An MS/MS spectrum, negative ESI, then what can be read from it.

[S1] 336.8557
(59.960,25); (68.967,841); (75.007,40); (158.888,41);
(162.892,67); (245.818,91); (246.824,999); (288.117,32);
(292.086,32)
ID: Likely inorganic or metal-containing ion. Estimated probability 0.80. Eluted at 20.1 min. Energy setting: 21.5.

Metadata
Organism: Solanum lycopersicum
Instrument: Thermo Q Exactive Plus Orbitrap
Strain: Moneymaker
Material: roots
Extract: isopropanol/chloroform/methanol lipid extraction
Treatment: hypoxia (48 h waterlogging)
Method: C30 reversed phase, negative mode
This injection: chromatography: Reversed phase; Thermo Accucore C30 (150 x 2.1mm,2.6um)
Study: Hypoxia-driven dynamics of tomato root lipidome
